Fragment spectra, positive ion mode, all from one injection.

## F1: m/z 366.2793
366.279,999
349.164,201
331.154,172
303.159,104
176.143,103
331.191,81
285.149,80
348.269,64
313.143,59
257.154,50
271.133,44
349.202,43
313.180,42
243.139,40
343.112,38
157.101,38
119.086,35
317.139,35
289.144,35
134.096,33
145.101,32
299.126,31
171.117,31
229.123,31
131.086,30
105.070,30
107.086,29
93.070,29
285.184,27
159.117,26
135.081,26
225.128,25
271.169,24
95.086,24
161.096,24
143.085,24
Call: Mass differences fit H2O to 348.269. Fragments with one fitting formula: 171.117 C13H15+, 159.117 C12H15+, 157.101 C12H13+, 145.101 C11H13+, 143.085 C11H11+, 135.081 C9H11O+, 134.096 C9H12N+, 131.086 C10H11+, 119.086 C9H11+, 107.086 C8H11+, 105.070 C8H9+, 95.086 C7H11+, 93.070 C7H9+. No confident formula. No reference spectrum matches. RT = 7.1 min

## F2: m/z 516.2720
184.074,999 C5H15NO4P+
86.097,117 C5H12N+
104.107,110 C5H14NO+
125.000,53 C2H6O4P+
Call: Tentatively the lipid LPC 17:5;O (C25H42NO8P, [M+H]+). (p = 0.73). RT = 7.1 min

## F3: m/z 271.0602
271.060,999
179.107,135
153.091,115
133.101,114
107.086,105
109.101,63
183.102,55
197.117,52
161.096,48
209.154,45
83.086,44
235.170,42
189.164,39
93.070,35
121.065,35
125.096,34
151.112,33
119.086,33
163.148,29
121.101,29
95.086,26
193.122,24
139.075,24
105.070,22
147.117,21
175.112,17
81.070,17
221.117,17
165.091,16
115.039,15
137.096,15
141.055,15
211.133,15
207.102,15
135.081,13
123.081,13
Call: Fragments with one fitting formula: 115.039 C5H7O3+. No confident formula. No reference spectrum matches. RT = 7.2 min

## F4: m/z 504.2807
307.191,999 C18H27O4+
131.086,163 C10H11+
117.070,155 C9H9+
135.081,126 C9H11O+
187.148,107 C14H19+
107.086,106 C8H11+
184.074,103 C9H12O4+•
104.107,100
145.101,96 C11H13+
215.143,94 C15H19O+
119.086,93 C9H11+
93.070,90 C7H9+
197.133,90 C15H17+
79.055,82 C6H7+
91.054,80 C7H7+
105.070,75 C8H9+
171.117,64 C13H15+
123.081,64 C8H11O+
121.101,62 C9H13+
81.070,58 C6H9+
111.081,58 C7H11O+
135.117,58 C10H15+
163.112,49 C11H15O+
133.101,48 C10H13+
95.086,47 C7H11+
155.085,45 C12H11+
129.070,45 C10H9+
137.096,45 C9H13O+
169.101,45 C13H13+
95.049,45 C6H7O+
97.065,42 C6H9O+
149.096,40 C10H13O+
173.133,40 C13H17+
Call: Ion C24H42NO10+, likely [M+NH4]+ of C24H38O10; structure open. (p = 0.85). RT = 7.2 min

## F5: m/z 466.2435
431.212,999
413.195,646 C24H29O6+ (loss of 2 H2O + NH3)
385.204,493
371.186,440 C22H27O5+ (loss of C2H9NO3)
449.230,421
449.176,368
367.191,367 C23H27O4+ (loss of CH9NO4)
403.169,336
109.065,333 C7H9O+
135.081,324 C9H11O+
107.086,324 C8H11+
399.185,319
133.101,316 C10H13+
353.175,307 C22H25O4+
119.086,306 C9H11+
431.162,301
81.070,291 C6H9+
121.101,287 C9H13+
403.222,284
149.096,281 C10H13O+
417.200,276
325.180,266 C21H25O3+
159.081,264 C11H11O+
95.086,260 C7H11+
93.070,260 C7H9+
145.102,259 C11H13+
339.159,255 C21H23O4+
245.136,251
385.156,247
99.044,242 C5H7O2+
203.107,241 C13H15O2+
357.170,238 C21H25O5+
157.101,238 C12H13+
173.096,237 C12H13O+
371.148,229
147.080,228 C10H11O+
Call: Ion C24H36NO8+, likely [M+NH4]+ of C24H32O8; structure open. (p = 0.95). RT = 7.2 min

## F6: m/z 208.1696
180.175,999 C12H22N+ (loss of CO)
84.960,461
107.086,411 C8H11+
81.070,404 C6H9+
93.070,354 C7H9+
124.112,338 C8H14N+ (loss of C5H8O)
95.086,329 C7H11+
208.169,317 C13H22NO+ precursor
79.055,316 C6H7+
97.028,297
96.081,259 C6H10N+
110.097,245 C7H12N+ (loss of C6H10O)
121.101,240 C9H13+ (loss of C4H9NO)
98.032,184
138.128,172 C9H16N+ (loss of C4H6O)
82.065,150 C5H8N+
190.130,141
143.997,134
125.023,129
126.027,128
148.121,121
120.089,120
148.085,116
184.105,110
163.148,108 C12H19+ (loss of CH3NO)
105.070,107 C8H9+
131.086,105 C10H11+ (loss of C3H11NO)
180.111,100
124.084,100
91.055,100 C7H7+
176.107,99
106.073,99
148.075,94
149.097,89 C10H13O+ (loss of C3H9N)
190.159,88 C13H20N+ (loss of H2O)
98.097,88 C6H12N+
Call: Best ion formula, uncertain: C13H22NO+. (p = 0.58). RT = 7.2 min

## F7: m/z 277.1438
277.144,999 C16H21O4+ precursor
245.093,976
117.055,511 C5H9O3+
203.081,444
259.133,356 C16H19O3+ (loss of H2O)
231.138,328 C15H19O2+ (loss of CH2O2)
139.039,318 C7H7O3+
175.075,276 C11H11O2+
217.121,276
189.128,191 C13H17O+ (loss of C3H4O3)
171.138,186
135.117,184 C10H15+
153.128,182 C10H17O+
171.117,177 C13H15+
107.086,163 C8H11+
157.101,160 C12H13+
123.044,148 C7H7O2+
245.117,138 C15H17O3+ (loss of CH4O)
199.112,137 C14H15O+ (loss of C2H6O3)
175.112,134 C12H15O+
145.101,134 C11H13+
159.117,132 C12H15+
119.086,131 C9H11+
203.106,129 C13H15O2+ (loss of C3H6O2)
143.085,128 C11H11+
185.133,127 C14H17+ (loss of C2H4O4)
93.070,125 C7H9+
105.070,125 C8H9+
161.096,123 C11H13O+
151.112,119 C10H15O+
217.085,117 C13H13O3+ (loss of C3H8O)
133.101,116 C10H13+
193.061,115
259.169,112
95.049,112 C6H7O+
135.081,111 C9H11O+
Call: Ion formula C16H21O4+; adduct and structure open. (p = 1.00). RT = 7.3 min

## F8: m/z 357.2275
205.123,999
251.128,727
233.117,662
307.191,571 C18H27O4+ (loss of CH6O2)
179.107,433 C11H15O2+
217.159,398
263.165,345 C16H23O3+ (loss of C3H10O3)
245.154,314 C16H21O2+
289.180,301 C18H25O3+ (loss of CH8O3)
107.086,279 C8H11+
187.112,277 C13H15O+
83.086,275 C6H11+
261.184,264 C17H25O2+ (loss of C2H8O4)
159.117,254 C12H15+
99.081,243 C6H11O+
325.201,231 C18H29O5+ (loss of CH4O)
165.091,224 C10H13O2+
149.096,205 C10H13O+
145.101,203 C11H13+
163.112,203 C11H15O+
267.160,200 C15H23O4+ (loss of C4H10O2)
135.081,196 C9H11O+
203.143,189
121.101,180 C9H13+
119.086,174 C9H11+
235.170,167 C15H23O2+
147.081,167 C10H11O+
322.173,165
161.096,163 C11H13O+
109.101,161 C8H13+
249.148,160
271.169,160 C18H23O2+ (loss of CH10O4)
95.086,149 C7H11+
243.175,144 C17H23O+
215.107,143
225.111,142
Call: Ion C19H33O6+, likely [M+H]+ of C19H32O6; structure open. (p = 0.80). RT = 7.3 min

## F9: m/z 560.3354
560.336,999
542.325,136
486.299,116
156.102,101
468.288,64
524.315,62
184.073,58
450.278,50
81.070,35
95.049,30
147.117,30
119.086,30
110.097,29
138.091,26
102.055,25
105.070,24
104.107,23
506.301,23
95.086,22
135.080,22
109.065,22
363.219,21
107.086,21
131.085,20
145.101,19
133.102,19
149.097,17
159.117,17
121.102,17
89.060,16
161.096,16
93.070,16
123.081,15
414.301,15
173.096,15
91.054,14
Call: Mass differences fit H2O to 542.325, 2 H2O to 524.315. Formula candidates: C28H51NO8P+ 0.86. Top candidate: [M+H]+ of C28H50NO8P. Under C28H51NO8P+: main product ions: 542.325 C28H49NO7P+, 524.315 C28H47NO6P+, 486.299 C25H45NO6P+, 468.288 C25H43NO5P+, 450.278 C25H41NO4P+, 414.301 C26H40NO3+, 184.073 C5H15NO4P+, 173.096 C12H13O+, 161.096 C11H13O+, 159.117 C12H15+, 156.102 C8H14NO2+, 149.097 C10H13O+, 147.117 C11H15+, 145.101 C11H13+, 138.091 C8H12NO+, 135.080 C9H11O+, 133.102 C10H13+, 131.085 C10H11+, 123.081 C8H11O+, 121.102 C9H13+, 119.086 C9H11+, 110.097 C7H12N+, 109.065 C7H9O+, 107.086 C8H11+, 105.070 C8H9+, 104.107 C5H14NO+, 102.055 C4H8NO2+, 95.086 C7H11+, 95.049 C6H7O+, 93.070 C7H9+, 91.054 C7H7+, 81.070 C6H9+. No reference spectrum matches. RT = 7.3 min

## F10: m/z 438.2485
403.175,999
420.240,900
421.182,689
385.202,518 C23H29O5+ (loss of 2 H2O + NH3)
343.154,502 C20H23O5+ (loss of C3H13NO2)
403.214,496
389.158,399
375.180,390 C21H27O6+ (loss of C2H9NO)
357.169,386 C21H25O5+ (loss of C2H11NO2)
357.207,382 C22H29O4+ (loss of CH7NO3)
385.163,376
371.147,375
297.149,347
325.143,347 C20H21O4+
109.065,332 C7H9O+
343.191,305 C21H27O4+ (loss of C2H9NO3)
311.165,288 C20H23O3+
325.180,284 C21H25O3+
107.086,282 C8H11+
339.196,278 C22H27O3+ (loss of CH9NO4)
315.159,275
361.163,264
119.086,264 C9H11+
329.175,264 C20H25O4+
173.096,262 C12H13O+
371.188,259
133.101,249 C10H13+
114.055,243
402.302,242
95.086,241 C7H11+
171.117,240 C13H15+
161.096,238 C11H13O+
145.101,235 C11H13+
255.138,232
121.101,230 C9H13+
187.112,229 C13H15O+
Call: Ion formula C23H36NO7+; adduct and structure open. (p = 0.96). RT = 7.4 min

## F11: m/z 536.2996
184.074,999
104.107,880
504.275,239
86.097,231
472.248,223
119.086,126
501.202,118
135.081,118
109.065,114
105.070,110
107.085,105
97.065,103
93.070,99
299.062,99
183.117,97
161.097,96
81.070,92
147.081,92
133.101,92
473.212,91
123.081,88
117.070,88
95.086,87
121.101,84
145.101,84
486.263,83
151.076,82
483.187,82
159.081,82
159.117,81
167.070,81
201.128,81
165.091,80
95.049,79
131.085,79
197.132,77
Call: Fragments with one fitting formula: 167.070 C9H11O3+, 165.091 C10H13O2+, 159.117 C12H15+, 145.101 C11H13+, 135.081 C9H11O+, 133.101 C10H13+, 131.085 C10H11+, 123.081 C8H11O+, 121.101 C9H13+, 119.086 C9H11+, 117.070 C9H9+, 109.065 C7H9O+, 107.085 C8H11+, 105.070 C8H9+, 104.107 C5H14NO+, 97.065 C6H9O+, 95.086 C7H11+, 95.049 C6H7O+, 93.070 C7H9+, 86.097 C5H12N+, 81.070 C6H9+. Often a marker: 104.107 (choline); isomers are possible. No confident formula. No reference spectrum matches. RT = 7.4 min

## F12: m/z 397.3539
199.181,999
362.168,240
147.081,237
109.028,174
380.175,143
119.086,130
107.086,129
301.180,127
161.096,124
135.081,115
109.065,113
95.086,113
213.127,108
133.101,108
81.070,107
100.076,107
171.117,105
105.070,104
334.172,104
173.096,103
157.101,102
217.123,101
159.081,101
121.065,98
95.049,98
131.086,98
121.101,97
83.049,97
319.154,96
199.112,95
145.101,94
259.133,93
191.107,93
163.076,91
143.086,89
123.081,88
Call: Possibly a dimer of the ion at 199.181. Fragments with one fitting formula: 171.117 C13H15+, 157.101 C12H13+, 145.101 C11H13+, 143.086 C11H11+, 135.081 C9H11O+, 133.101 C10H13+, 131.086 C10H11+, 123.081 C8H11O+, 121.101 C9H13+, 121.065 C8H9O+, 119.086 C9H11+, 109.065 C7H9O+, 109.028 C6H5O2+, 107.086 C8H11+, 105.070 C8H9+, 100.076 C5H10NO+, 95.086 C7H11+, 95.049 C6H7O+, 83.049 C5H7O+, 81.070 C6H9+. Formula candidates: C22H45N4O2+ 0.27. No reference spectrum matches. RT = 7.5 min

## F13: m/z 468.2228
401.155,999
433.175,959
415.220,899 C20H33NO8+•
419.166,897
433.226,755
355.154,746 C21H23O5+
451.189,669
373.162,643
109.065,605 C7H9O+
405.188,594
387.178,569
383.146,565
119.086,532 C9H11+
415.172,523
163.076,510 C10H11O2+
373.206,484
337.143,479 C21H21O4+
391.172,464
123.081,460 C8H11O+
99.044,457 C5H7O2+
107.086,453 C8H11+
355.191,450 C22H27O4+
135.081,449 C9H11O+
121.101,446 C9H13+
161.096,446 C11H13O+
105.070,445 C8H9+
203.070,435 C12H11O3+
133.101,433 C10H13+
171.117,424 C13H15+
369.209,415
177.091,408 C11H13O2+
149.096,407 C10H13O+
165.091,407 C10H13O2+
83.049,405 C5H7O+
341.175,404 C21H25O4+
95.049,403 C6H7O+
Call: Ion formula C23H34NO9+; adduct and structure open. (p = 1.00). RT = 7.5 min

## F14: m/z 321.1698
303.159,999 C18H23O4+ (loss of H2O)
321.169,991 C18H25O5+ precursor
257.154,473 C17H21O2+ (loss of CH2O2 + H2O)
243.137,452 C16H19O2+ (loss of C2H6O3)
285.149,429 C18H21O3+ (loss of 2 H2O)
261.149,394 C16H21O3+ (loss of C2H4O2)
275.165,386 C17H23O3+ (loss of CH2O2)
107.086,373 C8H11+
145.101,363 C11H13+
109.065,363 C7H9O+
139.075,363 C8H11O2+
93.070,354 C7H9+
119.086,335 C9H11+
197.133,308 C15H17+
95.086,304 C7H11+
105.070,302 C8H9+
121.101,293 C9H13+
157.101,291 C12H13+
95.049,287 C6H7O+
133.101,284 C10H13+
173.096,283 C12H13O+
229.123,280 C15H17O2+ (loss of C3H8O3)
289.144,275 C17H21O4+ (loss of CH4O)
177.091,271 C11H13O2+
111.081,255 C7H11O+
171.117,249 C13H15+
131.086,247 C10H11+
219.138,247 C14H19O2+
173.133,246 C13H17+
201.127,246 C14H17O+
215.143,240 C15H19O+
159.117,239 C12H15+
143.086,234 C11H11+
155.107,234 C9H15O2+
187.112,233 C13H15O+
215.107,231 C14H15O2+
Call: Ion C18H25O5+, likely [M+H]+ of C18H24O5; structure open. (p = 0.84). RT = 7.5 min

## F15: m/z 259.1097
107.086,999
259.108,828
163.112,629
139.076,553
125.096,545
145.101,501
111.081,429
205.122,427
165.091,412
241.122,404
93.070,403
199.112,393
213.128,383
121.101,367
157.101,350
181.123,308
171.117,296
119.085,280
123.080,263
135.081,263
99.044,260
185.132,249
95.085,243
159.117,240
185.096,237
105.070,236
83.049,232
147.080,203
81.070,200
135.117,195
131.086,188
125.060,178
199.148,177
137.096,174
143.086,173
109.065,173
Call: Fragments with one fitting formula: 171.117 C13H15+, 165.091 C10H13O2+, 163.112 C11H15O+, 159.117 C12H15+, 157.101 C12H13+, 145.101 C11H13+, 143.086 C11H11+, 139.076 C8H11O2+, 137.096 C9H13O+, 135.117 C10H15+, 135.081 C9H11O+, 131.086 C10H11+, 125.096 C8H13O+, 125.060 C7H9O2+, 123.080 C8H11O+, 121.101 C9H13+, 119.085 C9H11+, 111.081 C7H11O+, 109.065 C7H9O+, 107.086 C8H11+, 105.070 C8H9+, 99.044 C5H7O2+, 95.085 C7H11+, 93.070 C7H9+, 83.049 C5H7O+, 81.070 C6H9+. Formula candidates: C12H20O4P+ 0.16; C14H20KO2+ 0.11. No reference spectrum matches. RT = 7.5 min

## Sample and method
Source given for the study: Ocean Environmental Samples
MS platform: Q Exactive
Method: Q Exactive
Dataset: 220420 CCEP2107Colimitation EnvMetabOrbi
